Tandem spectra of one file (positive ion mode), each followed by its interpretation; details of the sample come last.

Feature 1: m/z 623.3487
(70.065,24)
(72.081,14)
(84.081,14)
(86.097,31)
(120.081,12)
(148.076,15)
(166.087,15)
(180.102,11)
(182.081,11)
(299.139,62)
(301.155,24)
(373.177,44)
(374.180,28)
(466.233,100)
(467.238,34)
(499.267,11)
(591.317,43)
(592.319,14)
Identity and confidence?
Ion C34H47N4O7+, likely [M+H]+ of C34H46N4O7; structure open. It comes off at 201 s.
Assigned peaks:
- m/z 70.065 C4H8N+
- m/z 72.081 C4H10N+
- m/z 84.081 C5H10N+
- m/z 86.097 C5H12N+
- m/z 120.081 C8H10N+
- m/z 148.076 C9H10NO+
- m/z 166.087 C9H12NO2+
- m/z 180.102 C10H14NO2+
- m/z 182.081 C9H12NO3+
- m/z 299.139 C17H19N2O3+
- m/z 301.155 C17H21N2O3+
- m/z 373.177 C20H25N2O5+
- m/z 374.180 C15H26N4O7+•
- m/z 466.233 C26H32N3O5+
- m/z 499.267 C29H39O7+
- m/z 591.317 C33H43N4O6+ (loss of CH4O)

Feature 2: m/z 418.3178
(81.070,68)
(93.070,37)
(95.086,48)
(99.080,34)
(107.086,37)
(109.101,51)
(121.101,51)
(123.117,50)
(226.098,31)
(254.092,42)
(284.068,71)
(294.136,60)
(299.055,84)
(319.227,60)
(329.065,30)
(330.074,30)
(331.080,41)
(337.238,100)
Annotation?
Low-mass fragments fit 123.117 C9H15+, 109.101 C8H13+, 107.086 C8H11+, 95.086 C7H11+, 93.070 C7H9+, 81.070 C6H9+. Formula: undetermined. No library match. It comes off at 202 s.

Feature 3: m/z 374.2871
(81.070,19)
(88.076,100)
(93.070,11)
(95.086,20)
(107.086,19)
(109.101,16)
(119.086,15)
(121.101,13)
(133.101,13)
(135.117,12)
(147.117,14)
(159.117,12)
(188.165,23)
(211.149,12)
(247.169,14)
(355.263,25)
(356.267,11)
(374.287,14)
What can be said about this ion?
Low-mass fragments fit 159.117 C12H15+, 147.117 C11H15+, 135.117 C10H15+, 119.086 C9H11+, 109.101 C8H13+, 107.086 C8H11+, 95.086 C7H11+, 93.070 C7H9+, 88.076 C4H10NO+, 81.070 C6H9+. Formula: undetermined. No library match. It comes off at 202 s.

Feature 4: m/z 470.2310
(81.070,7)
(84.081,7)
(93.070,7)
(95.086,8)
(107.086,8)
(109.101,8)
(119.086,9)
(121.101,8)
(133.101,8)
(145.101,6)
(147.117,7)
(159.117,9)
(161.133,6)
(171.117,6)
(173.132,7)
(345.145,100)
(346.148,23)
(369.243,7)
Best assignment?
Low-mass fragments fit 173.132 C13H17+, 171.117 C13H15+, 161.133 C12H17+, 159.117 C12H15+, 147.117 C11H15+, 145.101 C11H13+, 119.086 C9H11+, 109.101 C8H13+, 107.086 C8H11+, 95.086 C7H11+, 93.070 C7H9+, 84.081 C5H10N+, 81.070 C6H9+. Formula: undetermined. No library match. It comes off at 202 s.

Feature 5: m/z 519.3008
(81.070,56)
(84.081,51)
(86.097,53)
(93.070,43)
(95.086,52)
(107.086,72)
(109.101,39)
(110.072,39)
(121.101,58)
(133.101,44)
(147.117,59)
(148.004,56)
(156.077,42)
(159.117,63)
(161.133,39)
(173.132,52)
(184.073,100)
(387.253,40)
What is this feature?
Low-mass fragments fit 161.133 C12H17+, 159.117 C12H15+, 147.117 C11H15+, 109.101 C8H13+, 107.086 C8H11+, 95.086 C7H11+, 93.070 C7H9+, 86.097 C5H12N+, 84.081 C5H10N+, 81.070 C6H9+. Often a marker: 84.081 (lysine or pipecolate immonium); isomers are possible. Formula: undetermined. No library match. It comes off at 203 s.

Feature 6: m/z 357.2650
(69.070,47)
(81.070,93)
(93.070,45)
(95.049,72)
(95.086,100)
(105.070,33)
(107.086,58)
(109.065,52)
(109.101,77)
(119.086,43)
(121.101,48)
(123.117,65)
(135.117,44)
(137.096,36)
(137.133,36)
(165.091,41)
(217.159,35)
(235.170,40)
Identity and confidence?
Low-mass fragments fit 137.133 C10H17+, 135.117 C10H15+, 123.117 C9H15+, 119.086 C9H11+, 109.101 C8H13+, 107.086 C8H11+, 105.070 C8H9+, 95.086 C7H11+, 93.070 C7H9+, 81.070 C6H9+, 69.070 C5H9+. Tentative formulas, best first: C21H33N4O+ (score 0.18, explains 95%). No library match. It comes off at 204 s.

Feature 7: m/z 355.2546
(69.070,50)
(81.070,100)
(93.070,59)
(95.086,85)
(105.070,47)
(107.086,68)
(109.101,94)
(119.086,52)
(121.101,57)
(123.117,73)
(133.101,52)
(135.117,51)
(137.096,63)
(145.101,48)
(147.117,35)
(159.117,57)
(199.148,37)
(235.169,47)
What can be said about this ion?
Low-mass fragments fit 147.117 C11H15+, 145.101 C11H13+, 135.117 C10H15+, 123.117 C9H15+, 119.086 C9H11+, 109.101 C8H13+, 107.086 C8H11+, 105.070 C8H9+, 95.086 C7H11+, 93.070 C7H9+, 81.070 C6H9+, 69.070 C5H9+. Formula: undetermined. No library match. It comes off at 205 s.

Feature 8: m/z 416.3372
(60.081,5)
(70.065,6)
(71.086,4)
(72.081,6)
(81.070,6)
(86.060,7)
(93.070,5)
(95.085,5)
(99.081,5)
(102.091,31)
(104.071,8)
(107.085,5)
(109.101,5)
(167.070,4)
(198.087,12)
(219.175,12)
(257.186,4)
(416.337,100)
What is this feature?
Tentative composition C23H46NO5+. The call may need more than this one scan. It comes off at 205 s.
Assigned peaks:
- m/z 71.086 C5H11+
- m/z 81.070 C6H9+
- m/z 93.070 C7H9+
- m/z 95.085 C7H11+
- m/z 99.081 C6H11O+
- m/z 107.085 C8H11+
- m/z 109.101 C8H13+
- m/z 167.070 C9H11O3+
- m/z 198.087 C10H14O4+•
- m/z 219.175 C15H23O+
- m/z 416.337 C23H46NO5+ precursor

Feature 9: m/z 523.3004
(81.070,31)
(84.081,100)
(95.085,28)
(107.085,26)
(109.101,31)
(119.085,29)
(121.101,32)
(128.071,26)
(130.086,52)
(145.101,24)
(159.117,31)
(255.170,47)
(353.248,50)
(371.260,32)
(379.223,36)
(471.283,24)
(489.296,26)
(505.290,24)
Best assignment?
Mass differences fit H2O to 505.290. Low-mass fragments fit 159.117 C12H15+, 145.101 C11H13+, 119.085 C9H11+, 109.101 C8H13+, 107.085 C8H11+, 95.085 C7H11+, 84.081 C5H10N+, 81.070 C6H9+. Often a marker: 84.081 (lysine or pipecolate immonium); isomers are possible. Tentative formulas, best first: C27H43N2O8+ (score 0.48, explains 100%). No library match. It comes off at 205 s.

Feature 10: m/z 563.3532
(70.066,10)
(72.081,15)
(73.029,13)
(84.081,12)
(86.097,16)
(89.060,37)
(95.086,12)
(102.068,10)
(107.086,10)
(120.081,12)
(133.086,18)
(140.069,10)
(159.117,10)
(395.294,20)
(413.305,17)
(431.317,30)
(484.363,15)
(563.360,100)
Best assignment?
Low-mass fragments fit 159.117 C12H15+, 120.081 C8H10N+, 107.086 C8H11+, 95.086 C7H11+, 89.060 C4H9O2+, 86.097 C5H12N+, 84.081 C5H10N+, 73.029 C3H5O2+, 72.081 C4H10N+, 70.066 C4H8N+. Often a marker: 120.081 (phenylalanine immonium), 89.060 (polyethylene glycol unit), 86.097 (leucine or isoleucine immonium); isomers are possible. Formula: undetermined. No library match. It comes off at 205 s.

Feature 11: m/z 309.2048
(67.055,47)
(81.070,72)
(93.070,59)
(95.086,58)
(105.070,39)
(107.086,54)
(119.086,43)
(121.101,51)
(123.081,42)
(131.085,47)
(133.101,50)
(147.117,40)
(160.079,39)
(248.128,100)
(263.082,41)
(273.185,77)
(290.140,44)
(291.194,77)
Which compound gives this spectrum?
Mass differences fit H2O to 291.194, 2 H2O to 273.185. Low-mass fragments fit 147.117 C11H15+, 131.085 C10H11+, 119.086 C9H11+, 107.086 C8H11+, 105.070 C8H9+, 95.086 C7H11+, 93.070 C7H9+, 81.070 C6H9+, 67.055 C5H7+. Formula: undetermined. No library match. It comes off at 205 s.

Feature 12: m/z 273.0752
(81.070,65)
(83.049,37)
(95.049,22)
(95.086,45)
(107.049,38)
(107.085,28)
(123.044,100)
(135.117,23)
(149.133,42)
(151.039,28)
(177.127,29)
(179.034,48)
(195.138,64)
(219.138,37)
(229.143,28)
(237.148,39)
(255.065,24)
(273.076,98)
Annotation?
Tentative composition C15H13O5+. It comes off at 206 s.

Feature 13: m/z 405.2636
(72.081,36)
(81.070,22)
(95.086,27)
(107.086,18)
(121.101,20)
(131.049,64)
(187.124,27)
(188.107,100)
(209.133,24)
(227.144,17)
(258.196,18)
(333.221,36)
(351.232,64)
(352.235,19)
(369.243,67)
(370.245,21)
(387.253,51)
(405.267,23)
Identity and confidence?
Ion C24H37O5+, likely [M+H]+ of C24H36O5; structure open. Likely class: Steroids and steroid derivatives. A better scan would help confirm this. It comes off at 206 s.
Assigned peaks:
- m/z 81.070 C6H9+
- m/z 95.086 C7H11+
- m/z 107.086 C8H11+
- m/z 131.049 C9H7O+
- m/z 209.133 C16H17+
- m/z 227.144 C16H19O+
- m/z 258.196 C18H26O+•
- m/z 333.221 C24H29O+ (loss of H8O4)
- m/z 351.232 C24H31O2+ (loss of 3 H2O)
- m/z 369.243 C24H33O3+ (loss of 2 H2O)
- m/z 387.253 C24H35O4+ (loss of H2O)
- m/z 405.267 C24H37O5+ precursor
Possible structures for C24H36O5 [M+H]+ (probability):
- 6,7-diketolithocholic acid, CC(CCC(=O)O)C1CCC2C3C(=O)C(=O)C4CC(O)CCC4(C)C3CCC12C 0.07
- 3alpha-Hydroxy-1,7-dioxo-5beta-cholan-24-oic Acid, CC(CCC(=O)O)C1CCC2C3C(=O)CC4CC(O)CC(=O)C4(C)C3CCC12C 0.05
- 2beta,3beta-Dihydroxy-6-oxo-5alpha-chol-7-en-24-oic acid, CC(CCC(=O)O)C1CCC2C3=CC(=O)C4CC(O)C(O)CC4(C)C3CCC21C 0.04
- not listed 0.84

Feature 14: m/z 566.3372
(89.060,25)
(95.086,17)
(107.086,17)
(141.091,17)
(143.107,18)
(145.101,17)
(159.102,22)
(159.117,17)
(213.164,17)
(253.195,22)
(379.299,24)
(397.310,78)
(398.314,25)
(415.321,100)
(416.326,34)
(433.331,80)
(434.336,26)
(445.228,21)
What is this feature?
Tentative composition C27H52NO9S+. It comes off at 207 s.

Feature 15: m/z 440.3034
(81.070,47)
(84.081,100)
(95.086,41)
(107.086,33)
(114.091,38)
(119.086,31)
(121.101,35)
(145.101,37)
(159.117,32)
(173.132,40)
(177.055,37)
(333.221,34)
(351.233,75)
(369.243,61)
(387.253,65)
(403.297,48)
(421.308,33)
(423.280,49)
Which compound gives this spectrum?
Tentative composition C24H42NO6+. A better scan would help confirm this. It comes off at 207 s.
Assigned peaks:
- m/z 81.070 C6H9+
- m/z 95.086 C7H11+
- m/z 107.086 C8H11+
- m/z 119.086 C9H11+
- m/z 145.101 C11H13+
- m/z 159.117 C12H15+
- m/z 173.132 C13H17+
- m/z 177.055 C10H9O3+
- m/z 351.233 C24H31O2+ (loss of H11NO4)
- m/z 369.243 C24H33O3+ (loss of H9NO3)
- m/z 387.253 C24H35O4+ (loss of 2 H2O + NH3)

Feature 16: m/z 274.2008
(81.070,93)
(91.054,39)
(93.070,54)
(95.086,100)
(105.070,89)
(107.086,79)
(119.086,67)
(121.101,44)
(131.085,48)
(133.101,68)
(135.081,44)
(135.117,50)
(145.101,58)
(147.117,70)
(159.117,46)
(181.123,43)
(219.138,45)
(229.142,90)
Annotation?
Ion C14H28NO4+, likely [M+NH4]+ of C14H24O4; structure open. It comes off at 208 s.
Assigned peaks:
- m/z 81.070 C6H9+
- m/z 91.054 C7H7+
- m/z 93.070 C7H9+
- m/z 95.086 C7H11+
- m/z 105.070 C8H9+
- m/z 107.086 C8H11+
- m/z 119.086 C9H11+
- m/z 131.085 C10H11+
- m/z 135.081 C9H11O+
- m/z 135.117 C10H15+
- m/z 145.101 C11H13+
- m/z 147.117 C11H15+
- m/z 159.117 C12H15+
- m/z 181.123 C11H17O2+ (loss of C3H11NO2)
- m/z 229.142 C12H21O4+ (loss of C2H7N)

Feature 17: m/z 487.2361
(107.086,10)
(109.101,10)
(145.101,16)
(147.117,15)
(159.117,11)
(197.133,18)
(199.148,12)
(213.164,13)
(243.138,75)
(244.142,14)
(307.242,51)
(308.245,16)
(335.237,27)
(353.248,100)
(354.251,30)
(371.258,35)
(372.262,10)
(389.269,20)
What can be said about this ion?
Ion C24H39O8S+, likely [M+H]+ of C24H38O8S; structure open. It comes off at 209 s.
Assigned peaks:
- m/z 107.086 C8H11+
- m/z 109.101 C8H13+
- m/z 145.101 C11H13+
- m/z 147.117 C11H15+
- m/z 159.117 C12H15+
- m/z 197.133 C15H17+
- m/z 199.148 C15H19+
- m/z 213.164 C16H21+
- m/z 243.138 C16H19O2+
- m/z 307.242 C23H31+
- m/z 389.269 C24H37O4+ (loss of H2O4S)

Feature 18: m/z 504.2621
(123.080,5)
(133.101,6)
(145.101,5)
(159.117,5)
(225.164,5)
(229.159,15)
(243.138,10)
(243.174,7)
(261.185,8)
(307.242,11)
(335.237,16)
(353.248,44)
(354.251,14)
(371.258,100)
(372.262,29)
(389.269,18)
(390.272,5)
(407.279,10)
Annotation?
Ion formula C24H42NO8S+; adduct and structure open. It comes off at 209 s.

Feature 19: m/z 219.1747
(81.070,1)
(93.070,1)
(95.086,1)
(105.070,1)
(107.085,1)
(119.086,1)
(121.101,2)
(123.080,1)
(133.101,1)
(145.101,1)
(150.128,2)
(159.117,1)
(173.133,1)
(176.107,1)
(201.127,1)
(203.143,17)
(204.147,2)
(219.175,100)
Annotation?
Ion C15H23O+, likely [M+H]+ of C15H22O; structure open. It comes off at 209 s.
Assigned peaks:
- m/z 81.070 C6H9+
- m/z 93.070 C7H9+
- m/z 95.086 C7H11+
- m/z 105.070 C8H9+
- m/z 107.085 C8H11+
- m/z 119.086 C9H11+
- m/z 123.080 C8H11O+ (loss of C7H12)
- m/z 145.101 C11H13+ (loss of C4H10O)
- m/z 159.117 C12H15+ (loss of C3H8O)
- m/z 173.133 C13H17+ (loss of C2H6O)
- m/z 203.143 C14H19O+ (loss of CH4)
- m/z 219.175 C15H23O+ precursor
Possible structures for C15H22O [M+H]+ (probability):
- 3,5-Di-tert-butylbenzaldehyde, CC(C)(C)c1cc(C=O)cc(C(C)(C)C)c1 0.26
- not listed 0.74

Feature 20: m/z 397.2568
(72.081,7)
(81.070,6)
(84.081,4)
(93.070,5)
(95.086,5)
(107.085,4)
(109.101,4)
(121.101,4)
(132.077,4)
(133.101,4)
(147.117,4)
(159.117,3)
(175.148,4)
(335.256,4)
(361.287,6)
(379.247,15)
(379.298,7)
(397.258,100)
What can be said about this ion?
Mass differences fit H2O to 379.247. Low-mass fragments fit 159.117 C12H15+, 147.117 C11H15+, 109.101 C8H13+, 107.085 C8H11+, 95.086 C7H11+, 93.070 C7H9+, 84.081 C5H10N+, 81.070 C6H9+, 72.081 C4H10N+. Often a marker: 84.081 (lysine or pipecolate immonium); isomers are possible. Formula: undetermined. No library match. It comes off at 209 s.

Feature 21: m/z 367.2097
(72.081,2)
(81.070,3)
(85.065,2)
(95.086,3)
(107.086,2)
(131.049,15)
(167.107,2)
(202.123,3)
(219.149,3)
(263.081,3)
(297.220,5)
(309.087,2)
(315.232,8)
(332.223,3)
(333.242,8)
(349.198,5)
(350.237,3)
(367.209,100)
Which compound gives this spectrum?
Tentative composition C18H32NaO6+. It comes off at 210 s.
Assigned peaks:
- m/z 81.070 C6H9+
- m/z 85.065 C5H9O+
- m/z 95.086 C7H11+
- m/z 107.086 C8H11+
- m/z 131.049 C9H7O+
- m/z 167.107 C10H15O2+
- m/z 349.198 C18H30NaO5+ (loss of H2O)
- m/z 367.209 C18H32NaO6+ precursor

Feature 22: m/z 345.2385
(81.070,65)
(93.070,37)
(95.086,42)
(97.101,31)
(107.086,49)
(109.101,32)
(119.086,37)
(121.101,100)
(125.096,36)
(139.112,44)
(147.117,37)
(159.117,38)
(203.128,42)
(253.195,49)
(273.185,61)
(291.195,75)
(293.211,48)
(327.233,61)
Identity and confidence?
Tentative composition C20H34NaO3+. This ion alone may not settle the call. It comes off at 210 s.
Assigned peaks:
- m/z 81.070 C6H9+
- m/z 93.070 C7H9+
- m/z 95.086 C7H11+
- m/z 97.101 C7H13+
- m/z 107.086 C8H11+
- m/z 109.101 C8H13+
- m/z 119.086 C9H11+
- m/z 125.096 C8H13O+
- m/z 139.112 C9H15O+
- m/z 147.117 C11H15+
- m/z 159.117 C12H15+
- m/z 253.195 C19H25+ (loss of CH9NaO3)

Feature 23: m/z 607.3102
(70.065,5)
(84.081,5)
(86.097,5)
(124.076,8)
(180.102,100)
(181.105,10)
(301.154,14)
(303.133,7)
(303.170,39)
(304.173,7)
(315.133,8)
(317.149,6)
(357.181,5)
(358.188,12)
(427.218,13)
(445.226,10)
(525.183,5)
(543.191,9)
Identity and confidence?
Ion C33H43N4O7+, likely [M+H]+ of C33H42N4O7; structure open. Likely class: Tetrapyrroles and derivatives. It comes off at 210 s.
Assigned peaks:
- m/z 70.065 C4H8N+
- m/z 84.081 C5H10N+
- m/z 86.097 C5H12N+
- m/z 124.076 C7H10NO+
- m/z 180.102 C10H14NO2+
- m/z 301.154 C17H21N2O3+
- m/z 303.133 C16H19N2O4+
- m/z 303.170 C17H23N2O3+
- m/z 315.133 C17H19N2O4+
- m/z 317.149 C17H21N2O4+
- m/z 357.181 C20H25N2O4+
- m/z 358.188 C17H28NO7+

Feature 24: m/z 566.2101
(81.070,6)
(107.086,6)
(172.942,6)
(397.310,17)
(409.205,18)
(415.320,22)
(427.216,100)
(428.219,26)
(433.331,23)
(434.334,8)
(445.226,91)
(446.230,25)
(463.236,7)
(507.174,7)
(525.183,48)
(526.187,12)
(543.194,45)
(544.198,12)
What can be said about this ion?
Low-mass fragments fit 107.086 C8H11+, 81.070 C6H9+. Formula: undetermined. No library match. It comes off at 210 s.

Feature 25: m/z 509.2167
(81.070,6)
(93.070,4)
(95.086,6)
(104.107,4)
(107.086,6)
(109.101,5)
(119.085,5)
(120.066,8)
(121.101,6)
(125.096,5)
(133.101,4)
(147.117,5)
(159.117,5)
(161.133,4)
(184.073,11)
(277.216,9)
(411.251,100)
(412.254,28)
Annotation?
Ion C24H38NaO8S+, likely [M+Na]+ of C24H38O8S; structure open. A better scan would help confirm this. It comes off at 211 s.
Assigned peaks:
- m/z 81.070 C6H9+
- m/z 95.086 C7H11+
- m/z 107.086 C8H11+
- m/z 109.101 C8H13+
- m/z 119.085 C9H11+
- m/z 125.096 C8H13O+
- m/z 147.117 C11H15+
- m/z 159.117 C12H15+
- m/z 184.073 C9H12O4+•
- m/z 277.216 C18H29O2+
- m/z 411.251 C24H36NaO4+ (loss of H2O4S)
Possible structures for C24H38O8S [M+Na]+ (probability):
- CC(CCC(=O)O)C1CCC2C3C(O)CC4CC(OS(=O)(=O)O)CCC4(C)C3CC(=O)C12C (in silico) 0.12
- CC(CCC(=O)O)C1CCC2C3C(OS(=O)(=O)O)CC4CC(=O)CCC4(C)C3CC(O)C12C 0.11
- CC(CCC(=O)O)C1CCC2C3C(=O)CC4CC(O)CCC4(C)C3CC(OS(=O)(=O)O)C12C (in silico) 0.03
- not listed 0.74

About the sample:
Sample origin: Mus musculus
Acquired on: Q Exactive
Study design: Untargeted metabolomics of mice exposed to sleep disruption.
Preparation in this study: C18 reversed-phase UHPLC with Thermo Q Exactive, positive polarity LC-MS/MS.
Strain: C57BL/6N
Treatment: sleep disruption (group not specified)
Method: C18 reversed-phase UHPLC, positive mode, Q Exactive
Title: ONR MouseStudy
Repository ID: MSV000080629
